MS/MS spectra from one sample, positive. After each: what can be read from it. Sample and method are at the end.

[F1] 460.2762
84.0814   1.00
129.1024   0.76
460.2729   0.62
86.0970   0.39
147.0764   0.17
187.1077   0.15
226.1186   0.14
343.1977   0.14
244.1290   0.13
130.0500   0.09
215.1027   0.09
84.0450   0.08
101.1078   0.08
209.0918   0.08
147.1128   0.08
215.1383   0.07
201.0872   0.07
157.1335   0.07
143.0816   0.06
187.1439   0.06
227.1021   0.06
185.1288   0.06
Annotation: Small ions: 157.1335 C8H17N2O+, 147.1128 C6H15N2O2+, 147.0764 C5H11N2O3+, 143.0816 C6H11N2O2+, 130.0500 C5H8NO3+, 129.1024 C6H13N2O+, 101.1078 C5H13N2+, 86.0970 C5H12N+, 84.0814 C5H10N+, 84.0450 C4H6NO+. Possible markers: 86.0970 (leucine or isoleucine immonium), 84.0814 (lysine or pipecolate immonium). Formula candidates: C20H38N5O7+ (100% of fragment height). Elutes at 98 s.

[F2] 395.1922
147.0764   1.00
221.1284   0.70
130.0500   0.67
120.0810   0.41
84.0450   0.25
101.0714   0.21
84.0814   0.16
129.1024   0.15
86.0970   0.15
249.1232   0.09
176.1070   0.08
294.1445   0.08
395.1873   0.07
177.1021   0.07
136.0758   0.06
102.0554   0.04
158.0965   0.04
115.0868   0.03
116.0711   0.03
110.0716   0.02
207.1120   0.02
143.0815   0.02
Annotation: [M+H]+ of C18H26N4O6; a weak lead is Thr-Phe-Gln, CC(O)C(N)C(=O)NC(Cc1ccccc1)C(=O)NC(CCC(N)=O)C(=O)O or something close to it. Class: Polypeptides. Elutes at 114 s.
Structure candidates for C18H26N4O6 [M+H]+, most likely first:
Thr-Phe-Gln, CC(O)C(N)C(=O)NC(Cc1ccccc1)C(=O)NC(CCC(N)=O)C(=O)O 63%
other 37%
Annotated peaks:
84.0450 C4H6NO+
84.0814 C5H10N+
86.0970 C5H12N+
101.0714 C4H9N2O+
102.0554 C4H8NO2+
120.0810 C8H10N+
129.1024 C6H13N2O+
130.0500 C5H8NO3+
136.0758 C8H10NO+
147.0764 C5H11N2O3+
158.0965 C11H12N+
176.1070 C11H14NO+
177.1021 C10H13N2O+
221.1284 C12H17N2O2+ loss of C6H10N2O4
249.1232 C13H17N2O3+ loss of C5H10N2O3
294.1445 C14H20N3O4+ loss of C4H7NO2

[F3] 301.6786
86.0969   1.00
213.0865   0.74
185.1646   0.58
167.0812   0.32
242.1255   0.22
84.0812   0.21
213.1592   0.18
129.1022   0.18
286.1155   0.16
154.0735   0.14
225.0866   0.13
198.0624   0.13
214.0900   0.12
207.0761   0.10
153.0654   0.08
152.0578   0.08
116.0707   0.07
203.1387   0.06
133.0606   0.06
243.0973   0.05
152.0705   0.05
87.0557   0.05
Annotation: Small ions: 86.0969 C5H12N+, 84.0812 C5H10N+. Possible markers: 86.0969 (leucine or isoleucine immonium), 84.0812 (lysine or pipecolate immonium). Elutes at 122 s.

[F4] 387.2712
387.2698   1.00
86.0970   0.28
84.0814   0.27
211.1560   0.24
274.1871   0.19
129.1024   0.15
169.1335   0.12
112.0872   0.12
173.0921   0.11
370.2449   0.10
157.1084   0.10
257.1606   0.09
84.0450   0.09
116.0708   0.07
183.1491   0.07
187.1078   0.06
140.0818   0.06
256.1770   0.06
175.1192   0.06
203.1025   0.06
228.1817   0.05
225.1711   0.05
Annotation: [M+H]+ of C17H34N6O4; a weak lead is isoleucylvalylarginine, CCC(C)C(N)C(=O)NC(C(=O)NC(CCCN=C(N)N)C(=O)O)C(C)C or something close to it. Class: Polypeptides. Elutes at 132 s.
Annotated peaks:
84.0450 C4H6NO+
84.0814 C5H10N+
86.0970 C5H12N+
112.0872 C5H10N3+
116.0708 C5H10NO2+
129.1024 C6H13N2O+
140.0818 C6H10N3O+
157.1084 C6H13N4O+
169.1335 C9H17N2O+
173.0921 C7H13N2O3+
175.1192 C6H15N4O2+
183.1491 C10H19N2O+
187.1078 C8H15N2O3+
203.1025 C8H15N2O4+ loss of C9H20N4
211.1560 C10H19N4O+ loss of C7H16N2O3
225.1711 C11H21N4O+ loss of C6H14N2O3
228.1817 C10H22N5O+ loss of C7H13NO3
256.1770 C11H22N5O2+ loss of C6H13NO2
257.1606 C11H21N4O3+ loss of C6H14N2O
274.1871 C11H24N5O3+ loss of C6H11NO
370.2449 C17H32N5O4+ loss of NH3
387.2698 C17H35N6O4+ (precursor)

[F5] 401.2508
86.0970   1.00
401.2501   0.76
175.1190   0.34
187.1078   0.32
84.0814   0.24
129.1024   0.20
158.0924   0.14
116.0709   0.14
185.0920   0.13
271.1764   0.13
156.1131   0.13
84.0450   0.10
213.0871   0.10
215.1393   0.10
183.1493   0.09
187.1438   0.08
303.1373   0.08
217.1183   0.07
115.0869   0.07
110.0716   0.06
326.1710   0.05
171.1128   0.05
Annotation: Small ions: 171.1128 C8H15N2O2+, 158.0924 C6H12N3O2+, 156.1131 C7H14N3O+, 129.1024 C6H13N2O+, 116.0709 C5H10NO2+, 115.0869 C5H11N2O+, 110.0716 C5H8N3+, 86.0970 C5H12N+, 84.0814 C5H10N+, 84.0450 C4H6NO+. Possible markers: 86.0970 (leucine or isoleucine immonium), 84.0814 (lysine or pipecolate immonium). Formula candidates: C17H33N6O5+ (96% of fragment height). Elutes at 153 s.

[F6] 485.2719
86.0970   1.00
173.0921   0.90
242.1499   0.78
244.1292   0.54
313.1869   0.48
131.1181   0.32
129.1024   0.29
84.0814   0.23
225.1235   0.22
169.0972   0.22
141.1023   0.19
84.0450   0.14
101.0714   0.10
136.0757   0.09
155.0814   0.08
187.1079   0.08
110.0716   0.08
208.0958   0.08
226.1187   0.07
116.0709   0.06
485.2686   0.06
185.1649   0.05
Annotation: Small ions: 173.0921 C7H13N2O3+, 169.0972 C8H13N2O2+, 155.0814 C7H11N2O2+, 141.1023 C7H13N2O+, 136.0757 C8H10NO+, 131.1181 C6H15N2O+, 129.1024 C6H13N2O+, 116.0709 C5H10NO2+, 110.0716 C5H8N3+, 101.0714 C4H9N2O+, 86.0970 C5H12N+, 84.0814 C5H10N+, 84.0450 C4H6NO+. Possible markers: 86.0970 (leucine or isoleucine immonium), 84.0814 (lysine or pipecolate immonium). Elutes at 157 s.

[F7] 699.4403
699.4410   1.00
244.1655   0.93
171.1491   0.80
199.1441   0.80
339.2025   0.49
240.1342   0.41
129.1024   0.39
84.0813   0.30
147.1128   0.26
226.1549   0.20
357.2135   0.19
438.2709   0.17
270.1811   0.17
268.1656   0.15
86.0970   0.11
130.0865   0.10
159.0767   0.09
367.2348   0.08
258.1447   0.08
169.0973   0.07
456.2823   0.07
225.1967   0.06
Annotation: Likely formula C32H58N8O9 ([M+H]+, ion C32H59N8O9+). Elutes at 161 s.
Annotated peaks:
84.0813 C5H10N+
86.0970 C5H12N+
129.1024 C6H13N2O+
130.0865 C6H12NO2+
147.1128 C6H15N2O2+
159.0767 C6H11N2O3+
169.0973 C8H13N2O2+
171.1491 C9H19N2O+
199.1441 C10H19N2O2+
225.1967 C13H25N2O+
226.1549 C11H20N3O2+
240.1342 C11H18N3O3+
244.1655 C11H22N3O3+
258.1447 C11H20N3O4+
268.1656 C13H22N3O3+
270.1811 C13H24N3O3+
456.2823 C21H38N5O6+
699.4410 C32H59N8O9+ (precursor)

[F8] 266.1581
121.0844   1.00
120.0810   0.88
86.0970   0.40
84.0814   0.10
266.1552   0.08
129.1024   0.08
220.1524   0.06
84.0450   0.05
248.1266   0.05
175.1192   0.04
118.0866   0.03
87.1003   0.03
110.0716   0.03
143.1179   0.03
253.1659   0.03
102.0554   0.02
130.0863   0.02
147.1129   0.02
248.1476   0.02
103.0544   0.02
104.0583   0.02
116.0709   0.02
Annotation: Ion formula probably C14H21N2O3+. The selected precursor is its M+1 isotope peak. Elutes at 172 s.

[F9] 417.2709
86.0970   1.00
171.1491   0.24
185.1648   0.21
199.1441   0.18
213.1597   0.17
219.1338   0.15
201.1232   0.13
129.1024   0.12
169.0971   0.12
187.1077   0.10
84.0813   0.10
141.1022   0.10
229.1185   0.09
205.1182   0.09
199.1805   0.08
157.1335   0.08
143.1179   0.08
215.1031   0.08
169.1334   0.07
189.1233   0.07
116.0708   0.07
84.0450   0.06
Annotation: Likely formula C19H36N4O6 ([M+H]+, ion C19H37N4O6+). Elutes at 178 s.
Annotated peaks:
84.0450 C4H6NO+
84.0813 C5H10N+
86.0970 C5H12N+
116.0708 C5H10NO2+
129.1024 C6H13N2O+
141.1022 C7H13N2O+
143.1179 C7H15N2O+
157.1335 C8H17N2O+
169.0971 C8H13N2O2+
169.1334 C9H17N2O+
171.1491 C9H19N2O+
185.1648 C10H21N2O+
187.1077 C8H15N2O3+
189.1233 C8H17N2O3+
199.1441 C10H19N2O2+
199.1805 C11H23N2O+
201.1232 C9H17N2O3+
205.1182 C8H17N2O4+
213.1597 C11H21N2O2+
215.1031 C9H15N2O4+
219.1338 C9H19N2O4+ loss of C10H18N2O2
229.1185 C10H17N2O4+ loss of C9H20N2O2

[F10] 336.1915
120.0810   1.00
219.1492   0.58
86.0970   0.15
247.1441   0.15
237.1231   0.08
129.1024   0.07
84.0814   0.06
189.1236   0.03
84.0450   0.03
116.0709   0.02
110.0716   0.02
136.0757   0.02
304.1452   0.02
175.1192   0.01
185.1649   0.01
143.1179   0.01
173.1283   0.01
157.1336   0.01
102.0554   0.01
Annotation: [M+H]+ of C17H25N3O4; a weak lead is Ala-Val-Phe, CC(N)C(=O)NC(C(=O)NC(Cc1ccccc1)C(=O)O)C(C)C or something close to it. Elutes at 179 s.
Annotated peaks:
84.0814 C5H10N+
86.0970 C5H12N+
120.0810 C8H10N+
129.1024 C6H13N2O+
219.1492 C13H19N2O+ loss of C4H7NO3
237.1231 C12H17N2O3+ loss of C5H9NO
247.1441 C14H19N2O2+ loss of C3H7NO2

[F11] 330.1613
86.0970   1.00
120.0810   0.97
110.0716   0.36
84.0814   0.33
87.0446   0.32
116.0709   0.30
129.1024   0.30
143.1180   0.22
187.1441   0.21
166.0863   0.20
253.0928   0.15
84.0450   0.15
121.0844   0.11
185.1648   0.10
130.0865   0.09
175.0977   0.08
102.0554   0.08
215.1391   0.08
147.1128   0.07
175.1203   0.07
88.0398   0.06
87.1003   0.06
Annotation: Small ions: 147.1128 C6H15N2O2+, 143.1180 C7H15N2O+, 130.0865 C6H12NO2+, 129.1024 C6H13N2O+, 120.0810 C8H10N+, 116.0709 C5H10NO2+, 110.0716 C5H8N3+, 102.0554 C4H8NO2+, 88.0398 C3H6NO2+, 87.0446 C4H7O2+, 86.0970 C5H12N+, 84.0814 C5H10N+, 84.0450 C4H6NO+. Possible markers: 120.0810 (phenylalanine immonium), 110.0716 (histidine immonium), 86.0970 (leucine or isoleucine immonium). Formula candidates: C18H21FN3O2+ (84% of fragment height). Elutes at 187 s.

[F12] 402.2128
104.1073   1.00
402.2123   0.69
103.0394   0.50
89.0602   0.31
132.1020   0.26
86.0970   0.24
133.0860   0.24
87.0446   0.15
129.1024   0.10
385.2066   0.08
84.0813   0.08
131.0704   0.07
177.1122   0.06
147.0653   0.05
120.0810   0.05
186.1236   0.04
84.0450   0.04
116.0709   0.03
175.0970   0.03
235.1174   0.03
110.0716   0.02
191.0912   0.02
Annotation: Small ions: 147.0653 C6H11O4+, 132.1020 C6H14NO2+, 131.0704 C6H11O3+, 129.1024 C6H13N2O+, 104.1073 C5H14NO+, 103.0394 C4H7O3+, 89.0602 C4H9O2+, 87.0446 C4H7O2+, 86.0970 C5H12N+, 84.0813 C5H10N+. Possible markers: 104.1073 (choline), 89.0602 (polyethylene glycol unit), 86.0970 (leucine or isoleucine immonium). Formula candidates: C19H32NO8+ (87% of fragment height); C20H28N5O4+ (94% of fragment height). Elutes at 214 s.

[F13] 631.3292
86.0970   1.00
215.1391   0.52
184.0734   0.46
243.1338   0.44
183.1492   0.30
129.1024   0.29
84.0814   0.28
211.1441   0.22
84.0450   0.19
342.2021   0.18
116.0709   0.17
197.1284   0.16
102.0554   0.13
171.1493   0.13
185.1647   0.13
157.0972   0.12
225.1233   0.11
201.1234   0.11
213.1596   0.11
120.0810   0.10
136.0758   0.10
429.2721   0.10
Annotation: Small ions: 171.1493 C9H19N2O+, 157.0972 C7H13N2O2+, 136.0758 C8H10NO+, 129.1024 C6H13N2O+, 120.0810 C8H10N+, 116.0709 C5H10NO2+, 102.0554 C4H8NO2+, 86.0970 C5H12N+, 84.0814 C5H10N+, 84.0450 C4H6NO+. Possible markers: 84.0814 (lysine or pipecolate immonium), 84.0450 (glutamate or glutamine fragment). Elutes at 218 s.

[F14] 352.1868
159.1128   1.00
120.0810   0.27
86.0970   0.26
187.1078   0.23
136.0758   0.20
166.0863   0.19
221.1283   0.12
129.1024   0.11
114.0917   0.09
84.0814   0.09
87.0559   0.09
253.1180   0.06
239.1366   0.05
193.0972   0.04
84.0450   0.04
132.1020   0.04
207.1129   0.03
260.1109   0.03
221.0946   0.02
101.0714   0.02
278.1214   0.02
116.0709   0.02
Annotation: Likely formula C17H25N3O5 ([M+H]+, ion C17H26N3O5+). Class: Polypeptides. Elutes at 225 s.
Structure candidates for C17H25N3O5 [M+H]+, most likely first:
Ser-Val-Phe, CC(C)C(NC(=O)C(N)CO)C(=O)NC(Cc1ccccc1)C(=O)O 24%
Val-Ser-Phe, CC(C)C(N)C(=O)NC(CO)C(=O)NC(Cc1ccccc1)C(=O)O 4%
other 72%
Annotated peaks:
84.0450 C4H6NO+
84.0814 C5H10N+
86.0970 C5H12N+
87.0559 C3H7N2O+
114.0917 C6H12NO+
120.0810 C8H10N+
129.1024 C6H13N2O+
136.0758 C8H10NO+
159.1128 C7H15N2O2+ loss of C10H11NO3
166.0863 C9H12NO2+ loss of C8H14N2O3
187.1078 C8H15N2O3+ loss of C9H11NO2
193.0972 C10H13N2O2+ loss of C7H13NO3
221.1283 C12H17N2O2+ loss of C5H9NO3
253.1180 C12H17N2O4+ loss of C5H9NO

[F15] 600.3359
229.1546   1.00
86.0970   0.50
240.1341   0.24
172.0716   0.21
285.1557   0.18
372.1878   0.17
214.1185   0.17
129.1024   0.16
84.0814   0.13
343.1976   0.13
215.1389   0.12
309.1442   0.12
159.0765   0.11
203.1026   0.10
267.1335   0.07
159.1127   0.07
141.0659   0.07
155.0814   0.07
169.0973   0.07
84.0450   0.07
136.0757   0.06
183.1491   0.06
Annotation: Likely formula C26H45N7O9 ([M+H]+, ion C26H46N7O9+). Elutes at 230 s.
Annotated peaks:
84.0450 C4H6NO+
84.0814 C5H10N+
86.0970 C5H12N+
129.1024 C6H13N2O+
136.0757 C8H10NO+
141.0659 C6H9N2O2+
155.0814 C7H11N2O2+
159.0765 C6H11N2O3+
159.1127 C7H15N2O2+
169.0973 C8H13N2O2+
172.0716 C6H10N3O3+
183.1491 C10H19N2O+
203.1026 C8H15N2O4+
214.1185 C9H16N3O3+
215.1389 C10H19N2O3+
229.1546 C11H21N2O3+
240.1341 C11H18N3O3+
267.1335 C13H19N2O4+
309.1442 C15H21N2O5+
372.1878 C15H26N5O6+

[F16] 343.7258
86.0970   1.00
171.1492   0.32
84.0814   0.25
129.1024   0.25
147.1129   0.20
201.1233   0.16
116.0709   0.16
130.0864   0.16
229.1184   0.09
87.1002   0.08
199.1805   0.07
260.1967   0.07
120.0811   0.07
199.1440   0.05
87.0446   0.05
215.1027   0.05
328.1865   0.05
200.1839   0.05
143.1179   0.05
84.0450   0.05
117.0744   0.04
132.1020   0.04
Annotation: Small ions: 130.0864 C6H12NO2+, 129.1024 C6H13N2O+, 120.0811 C8H10N+, 116.0709 C5H10NO2+, 87.0446 C4H7O2+, 86.0970 C5H12N+, 84.0814 C5H10N+. Possible markers: 86.0970 (leucine or isoleucine immonium), 84.0814 (lysine or pipecolate immonium). Elutes at 233 s.

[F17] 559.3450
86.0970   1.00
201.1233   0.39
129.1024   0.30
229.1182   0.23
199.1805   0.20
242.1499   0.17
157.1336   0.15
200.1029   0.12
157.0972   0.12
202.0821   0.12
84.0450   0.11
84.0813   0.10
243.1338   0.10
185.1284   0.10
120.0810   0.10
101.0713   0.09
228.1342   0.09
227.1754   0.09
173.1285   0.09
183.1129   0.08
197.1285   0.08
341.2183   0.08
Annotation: Likely formula C25H46N6O8 ([M+H]+, ion C25H47N6O8+). Elutes at 258 s.
Annotated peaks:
84.0450 C4H6NO+
84.0813 C5H10N+
86.0970 C5H12N+
101.0713 C4H9N2O+
120.0810 C8H10N+
129.1024 C6H13N2O+
157.0972 C7H13N2O2+
157.1336 C8H17N2O+
173.1285 C8H17N2O2+
183.1129 C9H15N2O2+
185.1284 C9H17N2O2+
197.1285 C10H17N2O2+
199.1805 C11H23N2O+
200.1029 C8H14N3O3+
201.1233 C9H17N2O3+
202.0821 C7H12N3O4+
227.1754 C12H23N2O2+
228.1342 C10H18N3O3+
229.1182 C10H17N2O4+
242.1499 C11H20N3O3+
243.1338 C11H19N2O4+

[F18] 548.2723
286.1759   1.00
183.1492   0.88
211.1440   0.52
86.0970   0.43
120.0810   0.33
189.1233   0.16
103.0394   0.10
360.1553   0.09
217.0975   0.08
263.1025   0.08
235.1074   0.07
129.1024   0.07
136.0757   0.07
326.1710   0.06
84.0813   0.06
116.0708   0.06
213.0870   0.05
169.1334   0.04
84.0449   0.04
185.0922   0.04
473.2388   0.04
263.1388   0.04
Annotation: Likely formula C26H37N5O8 ([M+H]+, ion C26H38N5O8+). Class: Polypeptides. Elutes at 268 s.
Annotated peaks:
84.0449 C4H6NO+
84.0813 C5H10N+
86.0970 C5H12N+
103.0394 C4H7O3+
116.0708 C5H10NO2+
120.0810 C8H10N+
129.1024 C6H13N2O+
136.0757 C8H10NO+
169.1334 C9H17N2O+
183.1492 C10H19N2O+
185.0922 C8H13N2O3+
189.1233 C8H17N2O3+
211.1440 C11H19N2O2+
213.0870 C9H13N2O4+
217.0975 C12H13N2O2+
235.1074 C12H15N2O3+
263.1025 C13H15N2O4+
286.1759 C13H24N3O4+
326.1710 C15H24N3O5+
360.1553 C18H22N3O5+ loss of C8H16N2O3
473.2388 C24H33N4O6+ loss of C2H5NO2

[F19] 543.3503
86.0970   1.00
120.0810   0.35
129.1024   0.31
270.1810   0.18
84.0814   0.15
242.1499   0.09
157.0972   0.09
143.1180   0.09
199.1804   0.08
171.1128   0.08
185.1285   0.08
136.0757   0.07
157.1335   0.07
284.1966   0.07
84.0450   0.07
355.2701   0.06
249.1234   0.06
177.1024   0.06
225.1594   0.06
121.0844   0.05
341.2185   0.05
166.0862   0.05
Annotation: Small ions: 171.1128 C8H15N2O2+, 157.1335 C8H17N2O+, 157.0972 C7H13N2O2+, 143.1180 C7H15N2O+, 136.0757 C8H10NO+, 129.1024 C6H13N2O+, 120.0810 C8H10N+, 86.0970 C5H12N+, 84.0814 C5H10N+, 84.0450 C4H6NO+. Possible markers: 120.0810 (phenylalanine immonium), 86.0970 (leucine or isoleucine immonium), 84.0814 (lysine or pipecolate immonium). Elutes at 269 s.

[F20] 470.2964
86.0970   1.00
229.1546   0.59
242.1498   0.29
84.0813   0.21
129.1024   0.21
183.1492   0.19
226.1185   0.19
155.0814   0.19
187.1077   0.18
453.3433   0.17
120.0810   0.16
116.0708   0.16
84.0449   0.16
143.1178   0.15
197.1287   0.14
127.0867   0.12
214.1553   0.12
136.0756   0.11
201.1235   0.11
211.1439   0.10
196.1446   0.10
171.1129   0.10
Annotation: [M+H]+ of C22H39N5O6; a weak lead is CCC(C)C(NC(=O)C1CCCN1C(=O)C(CCC(N)=O)NC(=O)C(N)CC(C)C)C(=O)O or something close to it. Elutes at 270 s.
Annotated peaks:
84.0449 C4H6NO+
84.0813 C5H10N+
86.0970 C5H12N+
116.0708 C5H10NO2+
120.0810 C8H10N+
127.0867 C6H11N2O+
129.1024 C6H13N2O+
136.0756 C8H10NO+
143.1178 C7H15N2O+
155.0814 C7H11N2O2+
171.1129 C8H15N2O2+
183.1492 C10H19N2O+
187.1077 C8H15N2O3+
196.1446 C10H18N3O+
197.1287 C10H17N2O2+
201.1235 C9H17N2O3+
211.1439 C11H19N2O2+
214.1553 C10H20N3O2+
226.1185 C10H16N3O3+
229.1546 C11H21N2O3+
242.1498 C11H20N3O3+

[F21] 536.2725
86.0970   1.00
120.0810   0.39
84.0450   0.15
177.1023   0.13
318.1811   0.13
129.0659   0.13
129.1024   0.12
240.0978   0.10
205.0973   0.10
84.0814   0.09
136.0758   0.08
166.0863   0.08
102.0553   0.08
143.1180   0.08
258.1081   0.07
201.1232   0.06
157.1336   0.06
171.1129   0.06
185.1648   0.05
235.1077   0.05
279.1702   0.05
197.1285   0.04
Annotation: Small ions: 171.1129 C8H15N2O2+, 157.1336 C8H17N2O+, 143.1180 C7H15N2O+, 136.0758 C8H10NO+, 129.1024 C6H13N2O+, 129.0659 C5H9N2O2+, 120.0810 C8H10N+, 102.0553 C4H8NO2+, 86.0970 C5H12N+, 84.0814 C5H10N+, 84.0450 C4H6NO+. Possible markers: 120.0810 (phenylalanine immonium), 86.0970 (leucine or isoleucine immonium), 84.0450 (glutamate or glutamine fragment). Formula candidates: C28H39N3NaO6+ (100% of fragment height). Elutes at 276 s.

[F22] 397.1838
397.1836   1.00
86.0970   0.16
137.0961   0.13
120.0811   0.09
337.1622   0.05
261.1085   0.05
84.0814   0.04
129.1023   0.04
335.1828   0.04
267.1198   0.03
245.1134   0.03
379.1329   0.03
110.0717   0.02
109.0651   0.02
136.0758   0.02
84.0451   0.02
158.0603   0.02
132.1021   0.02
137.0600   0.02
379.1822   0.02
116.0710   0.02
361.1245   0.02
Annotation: Small ions: 137.0961 C9H13O+, 137.0600 C8H9O2+, 136.0758 C8H10NO+, 132.1021 C6H14NO2+, 129.1023 C6H13N2O+, 120.0811 C8H10N+, 116.0710 C5H10NO2+, 110.0717 C5H8N3+, 109.0651 C7H9O+, 86.0970 C5H12N+, 84.0814 C5H10N+. Possible markers: 120.0811 (phenylalanine immonium), 86.0970 (leucine or isoleucine immonium), 84.0814 (lysine or pipecolate immonium). Elutes at 282 s.

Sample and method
Source given for the study: environmental samples
Acquired on: Q Exactive
Extract: PPL solid-phase extraction
Material: seawater dissolved organic matter
Dataset: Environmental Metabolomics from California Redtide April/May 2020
